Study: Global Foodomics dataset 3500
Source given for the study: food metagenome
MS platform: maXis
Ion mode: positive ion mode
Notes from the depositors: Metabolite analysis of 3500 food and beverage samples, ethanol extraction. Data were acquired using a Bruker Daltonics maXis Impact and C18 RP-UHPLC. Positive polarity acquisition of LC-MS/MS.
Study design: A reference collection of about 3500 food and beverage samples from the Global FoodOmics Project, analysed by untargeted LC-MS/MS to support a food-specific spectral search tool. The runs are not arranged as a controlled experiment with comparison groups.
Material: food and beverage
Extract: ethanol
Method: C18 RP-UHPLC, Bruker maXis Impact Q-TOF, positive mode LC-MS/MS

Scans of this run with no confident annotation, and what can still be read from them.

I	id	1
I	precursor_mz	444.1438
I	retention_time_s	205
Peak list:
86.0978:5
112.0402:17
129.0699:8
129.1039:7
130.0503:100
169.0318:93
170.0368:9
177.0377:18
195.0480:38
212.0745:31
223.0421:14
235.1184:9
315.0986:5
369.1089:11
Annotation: Ranked ion formulas (unconfirmed): C18H26N3O8S+, score 0.11. Losses from the precursor: C2H5NO2 to 369.1089. Fragments with one fitting formula: 112.0402 C5H6NO2+.

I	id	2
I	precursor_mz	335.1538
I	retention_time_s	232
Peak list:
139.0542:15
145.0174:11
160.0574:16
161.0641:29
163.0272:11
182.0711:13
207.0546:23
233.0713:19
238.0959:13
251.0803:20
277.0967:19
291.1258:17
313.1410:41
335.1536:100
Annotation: Reads as metal adduct ion. Estimated probability 0.70.

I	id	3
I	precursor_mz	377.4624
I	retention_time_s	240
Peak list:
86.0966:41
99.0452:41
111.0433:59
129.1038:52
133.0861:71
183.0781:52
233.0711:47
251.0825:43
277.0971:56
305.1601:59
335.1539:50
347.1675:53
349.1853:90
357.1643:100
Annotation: Fragments with one fitting formula: 86.0966 C5H12N+. Possible markers: 86.0966 (leucine or isoleucine immonium).

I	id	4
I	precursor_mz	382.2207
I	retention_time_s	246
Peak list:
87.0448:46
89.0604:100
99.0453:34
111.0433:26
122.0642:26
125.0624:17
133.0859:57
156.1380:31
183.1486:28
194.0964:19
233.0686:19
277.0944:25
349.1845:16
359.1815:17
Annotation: Fragments with one fitting formula: 89.0604 C4H9O2+, 87.0448 C4H7O2+. Possible markers: 89.0604 (polyethylene glycol unit).

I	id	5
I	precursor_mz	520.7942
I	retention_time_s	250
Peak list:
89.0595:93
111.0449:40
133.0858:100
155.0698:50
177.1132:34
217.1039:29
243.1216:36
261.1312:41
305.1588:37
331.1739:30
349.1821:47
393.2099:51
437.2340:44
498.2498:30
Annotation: Fragments with one fitting formula: 89.0595 C4H9O2+. Possible markers: 89.0595 (polyethylene glycol unit).

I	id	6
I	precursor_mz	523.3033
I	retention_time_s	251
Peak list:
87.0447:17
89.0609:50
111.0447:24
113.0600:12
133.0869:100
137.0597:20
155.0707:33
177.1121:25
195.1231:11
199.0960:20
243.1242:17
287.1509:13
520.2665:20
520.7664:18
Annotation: Ranked ion formulas (unconfirmed): C25H48O9P+, score 0.17. Fragments with one fitting formula: 89.0609 C4H9O2+, 87.0447 C4H7O2+. Possible markers: 89.0609 (polyethylene glycol unit).

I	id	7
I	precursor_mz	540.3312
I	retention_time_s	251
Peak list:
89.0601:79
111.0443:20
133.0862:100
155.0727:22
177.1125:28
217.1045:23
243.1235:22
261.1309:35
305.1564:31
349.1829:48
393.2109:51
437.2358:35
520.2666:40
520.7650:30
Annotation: Fragments with one fitting formula: 89.0601 C4H9O2+. Possible markers: 89.0601 (polyethylene glycol unit).

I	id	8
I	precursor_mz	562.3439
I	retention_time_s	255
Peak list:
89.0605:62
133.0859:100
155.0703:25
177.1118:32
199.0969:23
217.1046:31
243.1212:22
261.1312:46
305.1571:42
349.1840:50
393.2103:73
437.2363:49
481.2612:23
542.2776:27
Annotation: Fragments with one fitting formula: 89.0605 C4H9O2+. Possible markers: 89.0605 (polyethylene glycol unit).

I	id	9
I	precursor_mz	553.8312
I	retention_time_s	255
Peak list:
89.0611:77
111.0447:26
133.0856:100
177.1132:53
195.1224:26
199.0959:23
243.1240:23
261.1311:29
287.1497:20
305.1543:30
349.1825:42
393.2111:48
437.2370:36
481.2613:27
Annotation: Fragments with one fitting formula: 89.0611 C4H9O2+. Possible markers: 89.0611 (polyethylene glycol unit).

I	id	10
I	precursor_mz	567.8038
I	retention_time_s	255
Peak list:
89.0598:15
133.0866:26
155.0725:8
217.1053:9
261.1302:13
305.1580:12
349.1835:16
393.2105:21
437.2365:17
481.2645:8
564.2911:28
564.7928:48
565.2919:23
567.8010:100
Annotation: Fragments with one fitting formula: 89.0598 C4H9O2+. Possible markers: 89.0598 (polyethylene glycol unit).

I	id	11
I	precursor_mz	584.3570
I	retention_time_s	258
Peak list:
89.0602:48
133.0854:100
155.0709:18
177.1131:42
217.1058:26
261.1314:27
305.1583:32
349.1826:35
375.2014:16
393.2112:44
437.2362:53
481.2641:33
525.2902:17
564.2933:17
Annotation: Ranked ion formulas (unconfirmed): C34H50NO7+, score 0.08. Fragments with one fitting formula: 89.0602 C4H9O2+. Possible markers: 89.0602 (polyethylene glycol unit).

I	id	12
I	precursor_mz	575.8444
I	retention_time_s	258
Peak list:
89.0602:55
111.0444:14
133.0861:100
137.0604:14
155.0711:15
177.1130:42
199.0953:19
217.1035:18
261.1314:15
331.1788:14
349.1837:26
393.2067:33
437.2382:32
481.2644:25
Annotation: Fragments with one fitting formula: 89.0602 C4H9O2+. Possible markers: 89.0602 (polyethylene glycol unit).

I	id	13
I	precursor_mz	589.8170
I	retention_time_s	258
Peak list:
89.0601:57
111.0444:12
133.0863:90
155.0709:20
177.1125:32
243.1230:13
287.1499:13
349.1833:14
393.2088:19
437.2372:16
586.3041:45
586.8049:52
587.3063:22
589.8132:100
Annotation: Fragments with one fitting formula: 89.0601 C4H9O2+. Possible markers: 89.0601 (polyethylene glycol unit).

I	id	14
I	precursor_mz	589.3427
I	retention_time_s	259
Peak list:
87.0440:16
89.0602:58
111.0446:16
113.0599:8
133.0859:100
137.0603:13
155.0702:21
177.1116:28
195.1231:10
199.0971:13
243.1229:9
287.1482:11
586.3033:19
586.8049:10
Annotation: Fragments with one fitting formula: 89.0602 C4H9O2+, 87.0440 C4H7O2+. Possible markers: 89.0602 (polyethylene glycol unit).

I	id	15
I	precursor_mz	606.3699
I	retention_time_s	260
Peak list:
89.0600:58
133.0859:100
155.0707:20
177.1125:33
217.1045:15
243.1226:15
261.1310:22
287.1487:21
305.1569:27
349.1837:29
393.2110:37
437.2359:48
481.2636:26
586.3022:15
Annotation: Fragments with one fitting formula: 89.0600 C4H9O2+. Possible markers: 89.0600 (polyethylene glycol unit).
